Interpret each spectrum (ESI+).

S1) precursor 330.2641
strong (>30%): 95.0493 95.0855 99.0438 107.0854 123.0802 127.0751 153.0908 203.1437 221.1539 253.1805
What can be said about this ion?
Tentative composition C18H36NO4+. A better scan would help confirm this. Eluted at 536 s.
Assigned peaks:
253.1805: C15H25O3+ loss of C3H11NO
153.0908: C9H13O2+
127.0751: C7H11O2+
123.0802: C8H11O+
107.0854: C8H11+
99.0438: C5H7O2+
95.0855: C7H11+
95.0493: C6H7O+

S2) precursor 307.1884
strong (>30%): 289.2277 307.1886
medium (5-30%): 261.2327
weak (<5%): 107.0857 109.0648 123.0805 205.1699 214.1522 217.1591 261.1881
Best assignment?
Tentative composition C16H28NaO4+. Another ion of the same compound would help confirm this. Much of the strong signal is not assigned to this ion. Eluted at 541 s.

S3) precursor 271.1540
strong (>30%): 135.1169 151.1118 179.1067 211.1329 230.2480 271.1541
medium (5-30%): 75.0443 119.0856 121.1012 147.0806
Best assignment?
Ion C14H23O5+, likely [M+H]+ of C14H22O5; structure open. Eluted at 548 s.
Assigned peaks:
271.1541: precursor
211.1329: C12H19O3+ loss of C2H4O2
179.1067: C11H15O2+ loss of C3H8O3
151.1118: C10H15O+
147.0806: C10H11O+
135.1169: C10H15+
121.1012: C9H13+
119.0856: C9H11+
75.0443: C3H7O2+

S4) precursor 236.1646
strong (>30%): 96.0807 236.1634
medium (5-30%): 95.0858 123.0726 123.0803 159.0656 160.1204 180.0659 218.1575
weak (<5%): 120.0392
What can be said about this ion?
Ion formula C14H22NO2+; adduct and structure open. Eluted at 541 s.

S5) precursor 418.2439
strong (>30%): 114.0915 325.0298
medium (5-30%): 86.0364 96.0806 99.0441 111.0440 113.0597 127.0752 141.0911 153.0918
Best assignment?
Tentative composition C20H36NO8+. A better scan would help confirm this. Eluted at 531 s.
Assigned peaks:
153.0918: C9H13O2+
141.0911: C8H13O2+
127.0752: C7H11O2+
114.0915: C6H12NO+
113.0597: C6H9O2+
111.0440: C6H7O2+
99.0441: C5H7O2+
96.0806: C6H10N+

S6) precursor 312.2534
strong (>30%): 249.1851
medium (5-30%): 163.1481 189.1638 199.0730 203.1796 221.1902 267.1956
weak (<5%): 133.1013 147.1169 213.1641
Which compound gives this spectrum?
Ion C18H34NO3+, likely [M+NH4]+ of C18H30O3; structure open. Eluted at 547 s.
Assigned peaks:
267.1956: C16H27O3+ loss of C2H7N
249.1851: C16H25O2+ loss of C2H9NO
221.1902: C15H25O+ loss of C3H9NO2
203.1796: C15H23+
163.1481: C12H19+

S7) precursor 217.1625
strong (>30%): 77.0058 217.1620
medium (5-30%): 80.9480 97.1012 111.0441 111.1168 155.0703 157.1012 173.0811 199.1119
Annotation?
Tentative composition C12H25OS+. This spectrum alone may not be enough to confirm it. Eluted at 541 s.

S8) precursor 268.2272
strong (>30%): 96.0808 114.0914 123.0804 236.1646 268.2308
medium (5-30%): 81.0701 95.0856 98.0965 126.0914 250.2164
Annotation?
Ion formula C16H30NO2+; adduct and structure open. Eluted at 539 s.
Assigned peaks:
250.2164: C16H28NO+ loss of H2O
126.0914: C7H12NO+
123.0804: C8H11O+
114.0914: C6H12NO+
98.0965: C6H12N+
96.0808: C6H10N+
95.0856: C7H11+
81.0701: C6H9+

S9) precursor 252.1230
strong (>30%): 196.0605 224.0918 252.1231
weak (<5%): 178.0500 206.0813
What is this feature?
[M+H]+ of C13H17NO4, probably CCOC(=O)c1cc(C(=O)OCC)c(C)nc1C. Likely class: Pyridines and derivatives. Eluted at 547 s.
Candidates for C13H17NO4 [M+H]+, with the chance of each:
73% CCOC(=O)c1cc(C(=O)OCC)c(C)nc1C
8% diethyl 2-ethylpyridine-3,5-dicarboxylate, CCOC(=O)c1cnc(CC)c(C(=O)OCC)c1
19% not listed
Assigned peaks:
252.1231: precursor
224.0918: C11H14NO4+ loss of C2H4
196.0605: C9H10NO4+ loss of C4H8

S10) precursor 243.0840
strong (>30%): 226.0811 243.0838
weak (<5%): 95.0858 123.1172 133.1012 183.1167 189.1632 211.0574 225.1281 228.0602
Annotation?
Ion C15H15OS+, likely [M+H]+ of C15H14OS; structure open. Eluted at 540 s.
Candidates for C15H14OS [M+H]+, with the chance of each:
10% 9,9-dimethylthioxanthene 10-oxide, CC1(C)c2ccccc2S(=O)c2ccccc21
7% 2,7-dimethyl-9H-thioxanthene 10-oxide, Cc1ccc2c(c1)Cc1cc(C)ccc1S2=O
4% 2-ethyl-8-methyldibenzothiophene 5-oxide, CCc1ccc2c(c1)-c1cc(C)ccc1S2=O
4% 1,2-dimethyl-9H-thioxanthene 10-oxide, Cc1ccc2c(c1C)Cc1ccccc1S2=O
75% not listed
Assigned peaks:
243.0838: precursor
226.0811: C15H14S+•
211.0574: C14H11S+ loss of CH4O

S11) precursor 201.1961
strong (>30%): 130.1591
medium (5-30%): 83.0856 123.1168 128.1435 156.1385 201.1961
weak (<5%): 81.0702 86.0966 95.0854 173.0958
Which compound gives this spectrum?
Ion C11H25N2O+, likely [M+H]+ of C11H24N2O; structure open. Eluted at 539 s.
Assigned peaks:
201.1961: precursor
156.1385: C9H18NO+ loss of C2H7N
130.1591: C8H20N+ loss of C3H5NO
128.1435: C8H18N+ loss of C3H7NO
123.1168: C9H15+ loss of C2H10N2O
83.0856: C6H11+
81.0702: C6H9+

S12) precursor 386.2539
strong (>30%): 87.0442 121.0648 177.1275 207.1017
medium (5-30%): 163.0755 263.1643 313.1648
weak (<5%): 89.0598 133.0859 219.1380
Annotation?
[M+NH4]+ of C20H32O6, probably Cc1cc(CCC(=O)OCCOCCOCCO)cc(C(C)(C)C)c1O. Eluted at 535 s.
Candidates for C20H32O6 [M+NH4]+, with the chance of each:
80% Cc1cc(CCC(=O)OCCOCCOCCO)cc(C(C)(C)C)c1O
20% not listed
Assigned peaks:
313.1648: C16H25O6+ (*c1cc(CCC(=O)OCCOCCOCCO)cc(C)c1O)
207.1017: C12H15O3+
177.1275: C12H17O+ (*Cc1cc(C)c(O)c(C(C)(C)C)c1)
163.0755: C10H11O2+
121.0648: C8H9O+
87.0442: C4H7O2+

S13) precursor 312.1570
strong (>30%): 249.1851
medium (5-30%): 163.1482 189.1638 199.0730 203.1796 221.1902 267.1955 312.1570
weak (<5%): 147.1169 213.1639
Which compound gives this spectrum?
Tentative composition C17H23NNaO3+. Much of the strong signal is not assigned to this ion. Eluted at 546 s.

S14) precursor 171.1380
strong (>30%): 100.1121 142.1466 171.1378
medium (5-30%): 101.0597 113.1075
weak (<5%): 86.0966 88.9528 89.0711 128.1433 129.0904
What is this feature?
Ion C10H19O2+, likely [M+H]+ of C10H18O2; structure open. Much of the strong signal is not assigned to this ion. Eluted at 534 s.

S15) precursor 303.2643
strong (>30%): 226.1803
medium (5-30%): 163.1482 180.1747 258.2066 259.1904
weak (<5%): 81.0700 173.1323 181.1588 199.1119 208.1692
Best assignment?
Tentative composition C16H35N2O3+. Eluted at 553 s.
Assigned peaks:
258.2066: C14H28NO3+ loss of C2H7N
226.1803: C13H24NO2+ loss of C3H11NO
208.1692: C13H22NO+ loss of C3H13NO2
163.1482: C12H19+

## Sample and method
Source given for the study: environmental samples
Mass spectrometer: Q Exactive
This injection: setting: coral reef; material: reef water dissolved organic matter
Data set: Moorea2021 Diel PearlJam Recharge
Keywords: Coral reefs, DOM
